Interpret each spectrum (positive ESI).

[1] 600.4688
Top (over 70%)	89.0599 [C4H9O2+]
High (30 to 70%)	117.0548 [C5H9O3+] 117.0911 [C6H13O2+] 245.2115 [C14H29O3+]
Mid (10 to 30%)	87.0443 [C4H7O2+] 113.1326 [C8H17+] 133.0861 157.1590 [C10H21O+] 201.1851 [C12H25O2+]
Low (up to 10%)	83.0858 [C6H11+] 85.1014 [C6H13+] 87.0806 [C5H11O+] 131.1068 [C7H15O2+] 135.1018 161.0812 175.1332 [C9H19O3+] 177.1124 [C8H17O4+] 198.1854 [C12H24NO+] 221.1386 [C10H21O5+]
[M+NH4]+ of C30H62O10; best candidate, uncertain: CCCCCCCCOCCOCCOCCOCCOCCOCCOCCOCCOCCOCCCC. Likely class: Organooxygen compounds. tR 10.5 min.
Ranked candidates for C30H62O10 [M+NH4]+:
CCCCCCCCOCCOCCOCCOCCOCCOCCOCCOCCOCCOCCCC: 0.63
not listed: 0.37

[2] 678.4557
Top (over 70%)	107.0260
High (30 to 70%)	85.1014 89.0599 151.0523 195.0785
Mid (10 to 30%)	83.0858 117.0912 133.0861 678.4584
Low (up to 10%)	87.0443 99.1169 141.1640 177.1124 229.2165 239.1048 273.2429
Low-mass fragments fit 141.1640 C10H21+, 117.0912 C6H13O2+, 99.1169 C7H15+, 89.0599 C4H9O2+, 87.0443 C4H7O2+, 85.1014 C6H13+, 83.0858 C6H11+. No confident formula. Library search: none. tR 10.7 min.

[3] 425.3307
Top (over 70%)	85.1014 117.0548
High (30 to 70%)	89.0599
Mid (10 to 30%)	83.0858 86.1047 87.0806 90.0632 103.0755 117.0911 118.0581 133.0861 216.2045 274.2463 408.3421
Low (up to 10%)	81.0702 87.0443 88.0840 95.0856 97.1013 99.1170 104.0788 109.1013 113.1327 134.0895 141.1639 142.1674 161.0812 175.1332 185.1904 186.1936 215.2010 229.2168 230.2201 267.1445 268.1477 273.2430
Best ion formula, uncertain: C21H46NO7+. What was isolated is the M+1 isotope of that ion. tR 10.8 min.

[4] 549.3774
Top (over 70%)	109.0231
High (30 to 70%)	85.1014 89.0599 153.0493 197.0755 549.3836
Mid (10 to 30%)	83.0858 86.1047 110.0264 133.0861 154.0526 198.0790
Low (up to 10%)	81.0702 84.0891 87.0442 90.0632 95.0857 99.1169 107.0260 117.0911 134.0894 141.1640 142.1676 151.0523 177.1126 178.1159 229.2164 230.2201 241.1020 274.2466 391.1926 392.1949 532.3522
Low-mass fragments fit 141.1640 C10H21+, 117.0911 C6H13O2+, 99.1169 C7H15+, 89.0599 C4H9O2+, 85.1014 C6H13+, 83.0858 C6H11+. No confident formula. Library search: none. tR 10.8 min.

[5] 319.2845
Top (over 70%)	85.1014 [C6H13+]
High (30 to 70%)	89.0599
Mid (10 to 30%)	87.0806 [C5H11O+] 103.0755 [C5H11O2+] 151.0968 [C6H15O4+]
Low (up to 10%)	83.0858 [C6H11+] 95.0856 97.1014 99.1170 [C7H15+] 109.1014 133.0861 141.1639 [C10H21+] 185.1902 [C12H25O+] 243.2323 [C15H31O2+ (C3H8O2 lost)]
[M+H]+ of C18H38O4; a weak lead is Triethylene Glycol Monododecyl Ether, CCCCCCCCCCCCOCCOCCOCCO or something close to it. tR 10.9 min.

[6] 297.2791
Top (over 70%)	81.0701 [C6H9+] 83.0858 [C6H11+] 95.0857 [C7H11+] 97.1013 [C7H13+] 121.1014 [C9H13+] 135.1170 [C10H15+] 247.2425 [C18H31+ (CH6O2 lost)]
High (30 to 70%)	93.0700 [C7H9+] 97.0650 [C6H9O+] 107.0857 [C8H11+] 109.1014 [C8H13+] 111.1170 [C8H15+] 149.1328 [C11H17+] 163.1484 [C12H19+] 256.2639 265.2531 [C18H33O+ (CH4O lost)]
Mid (10 to 30%)	79.0545 [C6H7+] 85.1014 [C6H13+] 111.0806 [C7H11O+] 123.1171 [C9H15+] 125.0963 [C8H13O+] 125.1327 [C9H17+] 137.1327 [C10H17+] 139.1120 [C9H15O+] 151.1483 [C11H19+] 153.1277 [C10H17O+] 165.1640 [C12H21+] 177.1641 191.1796
Low (up to 10%)	83.0492 [C5H7O+] 129.0911 [C7H13O2+] 167.1430 [C11H19O+] 181.1591 [C12H21O+] 205.1950 223.2069 [C15H27O+ (C4H10O lost)] 297.2802 [C19H37O2+ precursor]
Likely formula C19H36O2 ([M+H]+, ion C19H37O2+). Likely class: Fatty Acyls. tR 11.3 min.

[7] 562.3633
Top (over 70%)	89.0600 [C4H9O2+] 133.0862
High (30 to 70%)	283.1758 [C12H27O7+] 465.3801 [C25H53O7+ (H3NO3S lost)]
Mid (10 to 30%)	85.1014 [C6H13+] 177.1126 [C8H17O4+]
Low (up to 10%)	81.0701 [C6H9+] 87.0442 93.0701 [C7H9+] 95.0857 [C7H11+] 107.0705 107.0858 [C8H11+] 109.1015 119.0860 121.1015 147.1174 [C11H15+] 195.1236 [C8H19O5+] 239.1489 [C10H23O6+] 482.4062
Likely formula C25H52O10S ([M+NH4]+, ion C25H56NO10S+). Likely class: Organic sulfuric acids and derivatives. tR 11.5 min.
Ranked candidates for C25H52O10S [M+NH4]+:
CCCCCCCCCCCCCOCCOCCOCCOCCOCCOCCOS(=O)(=O)O: 0.47
not listed: 0.53

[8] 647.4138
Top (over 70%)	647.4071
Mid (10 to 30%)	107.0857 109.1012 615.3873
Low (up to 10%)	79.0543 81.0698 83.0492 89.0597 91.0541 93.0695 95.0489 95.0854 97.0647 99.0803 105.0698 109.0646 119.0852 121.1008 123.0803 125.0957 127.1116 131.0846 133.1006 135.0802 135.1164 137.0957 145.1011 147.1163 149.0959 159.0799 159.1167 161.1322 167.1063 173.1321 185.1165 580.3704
Neutral losses: CH4O to 615.3873. Low-mass fragments fit 159.1167 C12H15+, 145.1011 C11H13+, 135.0802 C9H11O+, 127.1116 C8H15O+, 123.0803 C8H11O+, 109.1012 C8H13+, 109.0646 C7H9O+, 107.0857 C8H11+, 105.0698 C8H9+, 99.0803 C6H11O+, 97.0647 C6H9O+, 95.0854 C7H11+, 95.0489 C6H7O+, 91.0541 C7H7+, 89.0597 C4H9O2+, 83.0492 C5H7O+, 81.0698 C6H9+, 79.0543 C6H7+. No confident formula. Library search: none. tR 11.5 min.

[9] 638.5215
Top (over 70%)	283.2641 [C18H35O2+] 311.2948 [C20H39O2+]
High (30 to 70%)	89.0600 95.0857 [C7H11+]
Mid (10 to 30%)	81.0701 [C6H9+] 83.0858 [C6H11+] 97.1013 [C7H13+] 107.0857 [C8H11+] 109.1016 [C8H13+] 111.1172 [C8H15+] 119.0859 [C9H11+] 121.1014 [C9H13+] 123.1169 [C9H15+] 133.0863
Low (up to 10%)	79.0547 [C6H7+] 85.0649 [C5H9O+] 85.1015 [C6H13+] 91.0547 [C7H7+] 93.0702 [C7H9+] 99.0805 [C6H11O+] 105.0702 [C8H9+] 109.0649 [C7H9O+] 117.0910 [C6H13O2+] 123.0806 [C8H11O+] 125.0966 [C8H13O+] 131.0862 [C10H11+] 133.1012 135.1172 [C10H15+] 137.0968 [C9H13O+] 145.1011 [C11H13+] 147.1172 [C11H15+] 149.1333 [C11H17+] 157.1016 [C12H13+] 159.1171 [C12H15+] 173.1332 [C13H17+] 177.1126
Best ion formula, uncertain: C34H72NO9+. This ion alone may not settle the call. tR 11.9 min.

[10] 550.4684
Top (over 70%)	89.0599
High (30 to 70%)	133.0862
Mid (10 to 30%)	81.0702 [C6H9+] 83.0858 [C6H11+] 95.0858 [C7H11+] 97.1015 [C7H13+] 109.1014 [C8H13+] 111.1170 [C8H15+] 177.1126 283.1757 [C12H27O7+] 533.4423 [C30H61O7+ (NH3 lost)]
Low (up to 10%)	85.1014 [C6H13+] 87.0443 [C4H7O2+] 107.0855 117.0911 121.1013 123.1172 [C9H15+] 125.1327 [C9H17+] 130.0865 135.1170 147.1174 195.1223 298.3478 [C20H44N+] 339.3267
[M+NH4]+ of C30H60O7; a weak lead is CCCCCCCCC=CCCCCCCCCOCCOCCOCCOCCOCCOCCO or something close to it. tR 11.9 min.
Ranked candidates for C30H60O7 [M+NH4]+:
CCCCCCCCC=CCCCCCCCCOCCOCCOCCOCCOCCOCCO: 0.56
not listed: 0.44

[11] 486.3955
Top (over 70%)	99.0807 [C6H11O+] 107.0858 [C8H11+] 109.1015 [C8H13+]
High (30 to 70%)	81.0702 [C6H9+] 83.0494 [C5H7O+] 93.0701 [C7H9+] 95.0858 [C7H11+] 105.0701 [C8H9+] 119.0858 [C9H11+] 121.1014 [C9H13+] 133.1016 145.1016 [C11H13+] 147.1171 [C11H15+] 149.0965 [C10H13O+] 151.1121 [C10H15O+] 159.1176 [C12H15+] 173.1328 [C13H17+]
Mid (10 to 30%)	79.0546 [C6H7+] 91.0545 [C7H7+] 109.0650 [C7H9O+] 117.0549 [C5H9O3+] 123.1171 [C9H15+] 131.0859 [C10H11+] 135.1171 [C10H15+] 143.0858 [C11H11+] 149.1330 [C11H17+] 157.1016 [C12H13+] 161.1331 [C12H17+] 171.1171 [C13H15+] 175.1489 [C13H19+] 185.1327 [C14H17+] 187.1478 [C14H19+] 197.1334 [C15H17+] 199.1487 [C15H19+] 201.1649 [C15H21+] 213.1649 [C16H21+]
Likely formula C31H48O3 ([M+NH4]+, ion C31H52NO3+). tR 12.0 min.

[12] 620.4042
Top (over 70%)	89.0599 [C4H9O2+] 133.0861
High (30 to 70%)	327.2020 [C14H31O8+]
Mid (10 to 30%)	85.1014 [C6H13+] 177.1125 [C8H17O4+] 523.4214 [C28H59O8+ (H3NO3S lost)] 540.4500
Low (up to 10%)	81.0702 95.0857 107.0704 197.2264 [C14H29+] 221.1383 239.1492 [C10H23O6+] 283.1756
Likely CCCCCCCCCCCCCCOCCOCCOCCOCCOCCOCCOCCOS(=O)(=O)O or a close isomer (C28H58O11S, [M+NH4]+). tR 12.8 min.
Ranked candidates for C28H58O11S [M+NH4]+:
CCCCCCCCCCCCCCOCCOCCOCCOCCOCCOCCOCCOS(=O)(=O)O: 0.71
not listed: 0.29

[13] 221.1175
Top (over 70%)	161.0964 [C11H13O+ (C2H4O2 lost)] 221.1168 [C13H17O3+ precursor]
High (30 to 70%)	133.1014 165.0549 [C9H9O3+ (C4H8 lost)] 175.1121 [C12H15O+ (CH2O2 lost)] 179.1069 [C11H15O2+ (C2H2O lost)] 203.1069 [C13H15O2+ (H2O lost)]
Mid (10 to 30%)	87.0445 [C4H7O2+] 90.9769 91.0544 [C7H7+] 95.0858 [C7H11+] 105.0700 [C8H9+] 107.0858 [C8H11+] 109.1012 [C8H13+] 119.0858 [C9H11+] 137.0600 [C8H9O2+ (C5H8O lost)] 143.0856 [C11H11+ (C2H6O3 lost)] 147.0806 [C10H11O+ (C3H6O2 lost)] 147.1172 [C11H15+ (C2H2O3 lost)] 157.1016 [C12H13+ (CH2O2 + H2O lost)] 161.0604 [C10H9O2+ (C3H8O lost)] 161.1323 175.0756 [C11H11O2+ (C2H6O lost)] 175.1481 193.1226 [C12H17O2+ (CO lost)] 203.0693 203.1431
Low (up to 10%)	93.0700 [C7H9+] 103.0751 [C5H11O2+] 109.0648 [C7H9O+] 117.0699 [C9H9+] 151.1118 [C10H15O+ (C3H2O2 lost)] 165.0912 [C10H13O2+ (C3H4O lost)] 189.0553 189.0914 [C12H13O2+ (CH4O lost)] 203.1800
The ion is C13H17O3+. This scan alone may not settle the call. tR 14.9 min.

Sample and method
Source given for the study: environmental samples
Instrument: Q Exactive
Material: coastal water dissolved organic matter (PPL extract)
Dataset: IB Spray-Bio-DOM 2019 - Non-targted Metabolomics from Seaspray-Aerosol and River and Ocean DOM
